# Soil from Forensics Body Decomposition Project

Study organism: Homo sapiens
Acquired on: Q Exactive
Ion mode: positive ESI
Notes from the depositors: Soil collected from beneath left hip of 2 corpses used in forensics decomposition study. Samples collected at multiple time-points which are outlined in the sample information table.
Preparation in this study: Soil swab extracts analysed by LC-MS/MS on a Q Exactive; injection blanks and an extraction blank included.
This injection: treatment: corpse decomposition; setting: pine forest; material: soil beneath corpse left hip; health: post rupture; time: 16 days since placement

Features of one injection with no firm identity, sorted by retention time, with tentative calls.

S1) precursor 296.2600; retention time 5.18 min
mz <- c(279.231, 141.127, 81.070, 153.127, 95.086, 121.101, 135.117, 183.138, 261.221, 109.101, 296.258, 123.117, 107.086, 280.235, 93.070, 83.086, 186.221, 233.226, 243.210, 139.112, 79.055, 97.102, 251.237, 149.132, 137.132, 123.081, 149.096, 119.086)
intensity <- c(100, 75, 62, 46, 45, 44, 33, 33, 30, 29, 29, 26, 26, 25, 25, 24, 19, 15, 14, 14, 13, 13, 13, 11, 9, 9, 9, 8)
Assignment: Fragments with one fitting formula: 153.127 C10H17O+, 149.132 C11H17+, 141.127 C9H17O+, 139.112 C9H15O+, 137.132 C10H17+, 123.117 C9H15+, 123.081 C8H11O+, 109.101 C8H13+, 107.086 C8H11+, 97.102 C7H13+, 95.086 C7H11+, 93.070 C7H9+, 83.086 C6H11+, 81.070 C6H9+, 79.055 C6H7+. No formula scored well. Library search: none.

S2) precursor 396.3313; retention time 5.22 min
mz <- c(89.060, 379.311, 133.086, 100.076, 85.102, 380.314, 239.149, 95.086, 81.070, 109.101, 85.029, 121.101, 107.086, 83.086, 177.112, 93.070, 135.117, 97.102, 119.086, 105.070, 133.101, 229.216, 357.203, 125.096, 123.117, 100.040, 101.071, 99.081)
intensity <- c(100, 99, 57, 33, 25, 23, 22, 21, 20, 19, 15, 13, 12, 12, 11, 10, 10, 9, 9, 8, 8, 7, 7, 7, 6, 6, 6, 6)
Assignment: Best ion formula, uncertain: C20H46NO6+.
Peaks:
81.070 C6H9+
83.086 C6H11+
85.029 C4H5O2+
85.102 C6H13+
89.060 C4H9O2+
93.070 C7H9+
95.086 C7H11+
97.102 C7H13+
99.081 C6H11O+
105.070 C8H9+
107.086 C8H11+
109.101 C8H13+
119.086 C9H11+
123.117 C9H15+
125.096 C8H13O+
177.112 C8H17O4+
239.149 C10H23O6+

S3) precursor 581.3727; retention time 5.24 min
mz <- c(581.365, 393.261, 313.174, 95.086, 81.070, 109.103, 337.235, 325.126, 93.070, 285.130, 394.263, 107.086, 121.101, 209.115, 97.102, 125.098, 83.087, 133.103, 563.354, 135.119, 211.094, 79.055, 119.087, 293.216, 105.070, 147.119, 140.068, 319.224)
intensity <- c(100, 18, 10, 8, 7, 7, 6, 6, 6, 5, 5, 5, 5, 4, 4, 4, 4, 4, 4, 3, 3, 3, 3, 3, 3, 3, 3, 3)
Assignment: Fragments with one fitting formula: 107.086 C8H11+, 105.070 C8H9+, 97.102 C7H13+, 95.086 C7H11+, 93.070 C7H9+, 81.070 C6H9+, 79.055 C6H7+. No formula scored well. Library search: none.

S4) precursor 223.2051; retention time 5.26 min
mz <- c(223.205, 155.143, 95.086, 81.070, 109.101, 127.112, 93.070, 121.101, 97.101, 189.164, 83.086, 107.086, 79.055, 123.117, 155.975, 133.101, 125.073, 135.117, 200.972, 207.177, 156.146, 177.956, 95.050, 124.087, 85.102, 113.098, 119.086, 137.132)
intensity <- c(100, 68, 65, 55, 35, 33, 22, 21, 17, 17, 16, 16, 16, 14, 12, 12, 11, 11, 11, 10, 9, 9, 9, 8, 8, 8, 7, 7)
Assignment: C15H27O+; most likely C15H26O as [M+H]+. No structure assigned.
Peaks:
79.055 C6H7+
81.070 C6H9+
83.086 C6H11+
85.102 C6H13+
93.070 C7H9+
95.050 C6H7O+
95.086 C7H11+
97.101 C7H13+
107.086 C8H11+
109.101 C8H13+
119.086 C9H11+
123.117 C9H15+
127.112 C8H15O+ loss of C7H12
137.132 C10H17+ loss of C5H10O
155.143 C10H19O+ loss of C5H8
189.164 C14H21+ loss of CH6O
223.205 C15H27O+ (precursor)

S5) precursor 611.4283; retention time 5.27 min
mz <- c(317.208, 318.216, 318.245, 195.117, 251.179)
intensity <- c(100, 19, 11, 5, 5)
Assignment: Tentatively the lipid FA 18:3;O (C18H30O3, [2M+Na]+). Another ion of the same compound would help confirm this.
Peaks:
195.117 C15H15+
251.179 C19H23+
317.208 C18H30NaO3+

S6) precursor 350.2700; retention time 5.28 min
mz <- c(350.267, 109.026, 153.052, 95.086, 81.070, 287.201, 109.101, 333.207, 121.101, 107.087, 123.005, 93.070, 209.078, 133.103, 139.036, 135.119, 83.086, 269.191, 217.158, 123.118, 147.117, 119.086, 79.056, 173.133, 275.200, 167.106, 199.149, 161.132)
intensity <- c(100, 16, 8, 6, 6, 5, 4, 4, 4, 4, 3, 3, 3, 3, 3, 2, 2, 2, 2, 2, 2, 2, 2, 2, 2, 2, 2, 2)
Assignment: Fragments with one fitting formula: 173.133 C13H17+, 147.117 C11H15+, 119.086 C9H11+, 109.101 C8H13+, 95.086 C7H11+, 93.070 C7H9+, 83.086 C6H11+, 81.070 C6H9+. No formula scored well. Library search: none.

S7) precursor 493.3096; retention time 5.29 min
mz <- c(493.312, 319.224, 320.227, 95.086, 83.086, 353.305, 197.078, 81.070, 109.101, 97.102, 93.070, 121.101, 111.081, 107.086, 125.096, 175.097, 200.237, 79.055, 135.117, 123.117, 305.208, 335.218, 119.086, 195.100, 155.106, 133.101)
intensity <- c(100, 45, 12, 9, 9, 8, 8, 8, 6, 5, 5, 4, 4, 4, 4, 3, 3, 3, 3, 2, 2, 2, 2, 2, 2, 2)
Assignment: Fragments with one fitting formula: 125.096 C8H13O+, 123.117 C9H15+, 111.081 C7H11O+, 109.101 C8H13+, 107.086 C8H11+, 97.102 C7H13+, 95.086 C7H11+, 93.070 C7H9+, 83.086 C6H11+, 81.070 C6H9+, 79.055 C6H7+. No formula scored well. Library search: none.

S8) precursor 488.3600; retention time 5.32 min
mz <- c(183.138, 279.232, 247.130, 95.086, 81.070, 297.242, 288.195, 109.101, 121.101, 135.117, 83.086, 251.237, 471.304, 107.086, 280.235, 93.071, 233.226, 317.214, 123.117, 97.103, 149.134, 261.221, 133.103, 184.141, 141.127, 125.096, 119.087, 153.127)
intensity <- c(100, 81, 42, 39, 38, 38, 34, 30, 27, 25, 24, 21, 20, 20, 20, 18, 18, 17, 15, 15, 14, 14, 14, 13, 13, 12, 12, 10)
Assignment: Fragments with one fitting formula: 153.127 C10H17O+, 141.127 C9H17O+, 125.096 C8H13O+, 123.117 C9H15+, 109.101 C8H13+, 107.086 C8H11+, 95.086 C7H11+, 83.086 C6H11+, 81.070 C6H9+. No formula scored well. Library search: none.

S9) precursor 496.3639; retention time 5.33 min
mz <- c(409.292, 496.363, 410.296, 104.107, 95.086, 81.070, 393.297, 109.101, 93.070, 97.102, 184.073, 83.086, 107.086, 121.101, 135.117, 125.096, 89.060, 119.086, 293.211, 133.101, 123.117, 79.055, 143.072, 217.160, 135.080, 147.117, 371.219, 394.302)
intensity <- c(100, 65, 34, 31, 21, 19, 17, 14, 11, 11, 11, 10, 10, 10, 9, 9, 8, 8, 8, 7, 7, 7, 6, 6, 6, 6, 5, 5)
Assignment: Fragments with one fitting formula: 147.117 C11H15+, 135.080 C9H11O+, 125.096 C8H13O+, 123.117 C9H15+, 119.086 C9H11+, 109.101 C8H13+, 107.086 C8H11+, 104.107 C5H14NO+, 97.102 C7H13+, 95.086 C7H11+, 93.070 C7H9+, 89.060 C4H9O2+, 83.086 C6H11+, 81.070 C6H9+, 79.055 C6H7+. No formula scored well. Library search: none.

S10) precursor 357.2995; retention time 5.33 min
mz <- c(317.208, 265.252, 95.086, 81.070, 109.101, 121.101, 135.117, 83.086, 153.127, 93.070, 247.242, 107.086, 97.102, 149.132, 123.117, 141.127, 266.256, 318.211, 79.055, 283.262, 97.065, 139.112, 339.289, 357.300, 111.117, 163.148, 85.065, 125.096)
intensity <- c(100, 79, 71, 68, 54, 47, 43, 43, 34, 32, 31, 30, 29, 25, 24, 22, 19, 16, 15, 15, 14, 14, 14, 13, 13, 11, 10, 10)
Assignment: Composition C21H41O4+; not identified further.
Peaks:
79.055 C6H7+
81.070 C6H9+
83.086 C6H11+
85.065 C5H9O+
93.070 C7H9+
95.086 C7H11+
97.065 C6H9O+
97.102 C7H13+
107.086 C8H11+
109.101 C8H13+
111.117 C8H15+
123.117 C9H15+
125.096 C8H13O+
139.112 C9H15O+
141.127 C9H17O+
149.132 C11H17+
153.127 C10H17O+
163.148 C12H19+
247.242 C18H31+
265.252 C18H33O+ loss of C3H8O3
339.289 C21H39O3+ loss of H2O
357.300 C21H41O4+ (precursor)

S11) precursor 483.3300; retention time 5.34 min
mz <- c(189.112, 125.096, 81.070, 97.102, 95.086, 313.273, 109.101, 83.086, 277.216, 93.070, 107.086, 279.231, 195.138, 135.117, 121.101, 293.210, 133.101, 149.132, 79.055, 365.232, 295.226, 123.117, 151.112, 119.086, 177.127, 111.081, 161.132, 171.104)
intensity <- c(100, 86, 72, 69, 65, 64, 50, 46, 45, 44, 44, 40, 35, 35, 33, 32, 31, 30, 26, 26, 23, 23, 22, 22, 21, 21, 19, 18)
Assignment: Fragments with one fitting formula: 161.132 C12H17+, 151.112 C10H15O+, 149.132 C11H17+, 125.096 C8H13O+, 123.117 C9H15+, 119.086 C9H11+, 111.081 C7H11O+, 109.101 C8H13+, 107.086 C8H11+, 97.102 C7H13+, 95.086 C7H11+, 93.070 C7H9+, 83.086 C6H11+, 81.070 C6H9+, 79.055 C6H7+. Ranked ion formulas (unconfirmed): C27H47O7+ (96% of fragment height). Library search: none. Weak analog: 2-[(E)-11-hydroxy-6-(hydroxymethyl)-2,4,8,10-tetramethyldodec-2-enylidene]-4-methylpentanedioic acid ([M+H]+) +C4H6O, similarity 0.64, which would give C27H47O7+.

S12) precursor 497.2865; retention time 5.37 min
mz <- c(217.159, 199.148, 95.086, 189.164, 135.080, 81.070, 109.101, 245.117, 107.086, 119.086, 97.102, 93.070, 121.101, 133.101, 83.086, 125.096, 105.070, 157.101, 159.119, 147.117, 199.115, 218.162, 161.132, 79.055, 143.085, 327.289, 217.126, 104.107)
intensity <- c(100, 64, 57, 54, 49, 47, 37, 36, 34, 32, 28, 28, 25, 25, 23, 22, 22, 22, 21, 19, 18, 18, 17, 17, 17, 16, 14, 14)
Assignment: Fragments with one fitting formula: 161.132 C12H17+, 157.101 C12H13+, 147.117 C11H15+, 143.085 C11H11+, 135.080 C9H11O+, 125.096 C8H13O+, 119.086 C9H11+, 109.101 C8H13+, 107.086 C8H11+, 105.070 C8H9+, 104.107 C5H14NO+, 97.102 C7H13+, 95.086 C7H11+, 93.070 C7H9+, 83.086 C6H11+, 81.070 C6H9+, 79.055 C6H7+. Ranked ion formulas (unconfirmed): C25H41N2O8+ (96% of fragment height). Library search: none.

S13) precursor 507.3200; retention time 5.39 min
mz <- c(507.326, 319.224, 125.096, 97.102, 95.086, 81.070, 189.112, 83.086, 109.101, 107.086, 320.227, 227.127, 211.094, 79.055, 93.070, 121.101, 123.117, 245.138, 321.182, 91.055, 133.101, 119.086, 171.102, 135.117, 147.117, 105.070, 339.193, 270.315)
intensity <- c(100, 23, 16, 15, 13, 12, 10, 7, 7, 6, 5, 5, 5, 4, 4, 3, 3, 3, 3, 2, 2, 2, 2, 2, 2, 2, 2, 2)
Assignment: Fragments with one fitting formula: 171.102 C9H15O3+, 147.117 C11H15+, 125.096 C8H13O+, 123.117 C9H15+, 119.086 C9H11+, 109.101 C8H13+, 107.086 C8H11+, 105.070 C8H9+, 97.102 C7H13+, 95.086 C7H11+, 93.070 C7H9+, 91.055 C7H7+, 83.086 C6H11+, 81.070 C6H9+, 79.055 C6H7+. No formula scored well. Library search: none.

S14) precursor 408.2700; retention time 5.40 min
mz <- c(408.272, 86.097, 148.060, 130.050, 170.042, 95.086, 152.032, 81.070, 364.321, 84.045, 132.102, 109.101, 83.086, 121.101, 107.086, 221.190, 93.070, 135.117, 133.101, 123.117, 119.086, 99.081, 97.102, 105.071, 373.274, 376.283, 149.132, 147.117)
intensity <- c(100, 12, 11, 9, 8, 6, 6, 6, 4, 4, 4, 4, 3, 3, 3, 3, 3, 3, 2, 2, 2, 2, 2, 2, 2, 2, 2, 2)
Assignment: Likely N-Palmitoyl glutamic acid, CCCCCCCCCCCCCCCC(=O)NC(CCC(=O)O)C(=O)O or a close isomer (C21H39NO5, [M+Na]+). Another ion of the same compound would help confirm this.
Peaks:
81.070 C6H9+
83.086 C6H11+
84.045 C4H6NO+
86.097 C5H12N+
93.070 C7H9+
95.086 C7H11+
97.102 C7H13+
99.081 C6H11O+
107.086 C8H11+
109.101 C8H13+
119.086 C9H11+
123.117 C9H15+
130.050 C5H8NO3+
132.102 C6H14NO2+
147.117 C11H15+
148.060 C5H10NO4+
149.132 C11H17+
152.032 C5H7NNaO3+
170.042 C5H9NNaO4+
221.190 C15H25O+
408.272 C21H39NNaO5+ (precursor)

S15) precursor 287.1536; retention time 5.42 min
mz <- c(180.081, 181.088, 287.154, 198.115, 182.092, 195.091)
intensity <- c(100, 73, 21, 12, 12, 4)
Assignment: C20H19N2+; most likely C20H18N2 as [M+H]+. No structure assigned.
Peaks:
180.081 C13H10N+
181.088 C13H11N+•
195.091 C13H11N2+ loss of C7H8
198.115 C13H14N2+•
287.154 C20H19N2+ (precursor)

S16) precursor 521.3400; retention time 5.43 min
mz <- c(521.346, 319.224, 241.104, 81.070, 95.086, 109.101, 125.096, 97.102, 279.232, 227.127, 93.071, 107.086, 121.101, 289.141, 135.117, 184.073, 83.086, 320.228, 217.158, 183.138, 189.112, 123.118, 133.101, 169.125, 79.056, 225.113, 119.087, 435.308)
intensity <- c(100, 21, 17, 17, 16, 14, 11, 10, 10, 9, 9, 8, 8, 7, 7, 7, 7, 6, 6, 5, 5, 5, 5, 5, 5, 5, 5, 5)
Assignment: Fragments with one fitting formula: 125.096 C8H13O+, 109.101 C8H13+, 107.086 C8H11+, 97.102 C7H13+, 95.086 C7H11+, 83.086 C6H11+, 81.070 C6H9+. No formula scored well. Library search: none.

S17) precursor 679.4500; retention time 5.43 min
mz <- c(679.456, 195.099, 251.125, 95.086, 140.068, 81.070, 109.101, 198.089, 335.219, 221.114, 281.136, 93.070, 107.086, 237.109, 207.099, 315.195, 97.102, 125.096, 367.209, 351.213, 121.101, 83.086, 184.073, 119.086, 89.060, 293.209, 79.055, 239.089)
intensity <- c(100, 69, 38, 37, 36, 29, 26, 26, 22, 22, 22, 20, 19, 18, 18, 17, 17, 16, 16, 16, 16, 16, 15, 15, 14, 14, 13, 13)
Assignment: Fragments with one fitting formula: 125.096 C8H13O+, 119.086 C9H11+, 109.101 C8H13+, 107.086 C8H11+, 97.102 C7H13+, 95.086 C7H11+, 93.070 C7H9+, 89.060 C4H9O2+, 83.086 C6H11+, 81.070 C6H9+, 79.055 C6H7+. No formula scored well. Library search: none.

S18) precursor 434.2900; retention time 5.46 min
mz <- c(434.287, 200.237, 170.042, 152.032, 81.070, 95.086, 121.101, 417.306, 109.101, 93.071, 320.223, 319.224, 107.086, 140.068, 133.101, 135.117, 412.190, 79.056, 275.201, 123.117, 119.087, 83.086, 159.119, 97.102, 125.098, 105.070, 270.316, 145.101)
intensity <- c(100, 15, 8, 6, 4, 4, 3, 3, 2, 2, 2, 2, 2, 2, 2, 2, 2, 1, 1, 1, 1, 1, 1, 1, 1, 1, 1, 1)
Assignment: Fragments with one fitting formula: 145.101 C11H13+, 123.117 C9H15+, 109.101 C8H13+, 107.086 C8H11+, 105.070 C8H9+, 97.102 C7H13+, 95.086 C7H11+, 83.086 C6H11+, 81.070 C6H9+. No formula scored well. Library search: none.

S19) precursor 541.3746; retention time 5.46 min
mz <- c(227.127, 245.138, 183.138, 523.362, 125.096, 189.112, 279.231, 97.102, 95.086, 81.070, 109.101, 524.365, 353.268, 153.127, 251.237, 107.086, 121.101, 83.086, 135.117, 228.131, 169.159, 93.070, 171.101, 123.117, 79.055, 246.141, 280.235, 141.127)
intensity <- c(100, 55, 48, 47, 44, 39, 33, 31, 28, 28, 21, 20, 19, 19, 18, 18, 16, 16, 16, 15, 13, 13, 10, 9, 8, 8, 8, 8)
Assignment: Best ion formula, uncertain: C30H53O8+.
Peaks:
79.055 C6H7+
81.070 C6H9+
83.086 C6H11+
93.070 C7H9+
95.086 C7H11+
97.102 C7H13+
107.086 C8H11+
109.101 C8H13+
123.117 C9H15+
125.096 C8H13O+
141.127 C9H17O+
153.127 C10H17O+
169.159 C11H21O+
171.101 C9H15O3+
183.138 C11H19O2+
189.112 C9H17O4+
227.127 C12H19O4+
245.138 C12H21O5+
251.237 C17H31O+
279.231 C18H31O2+
353.268 C21H37O4+
523.362 C30H51O7+ loss of H2O
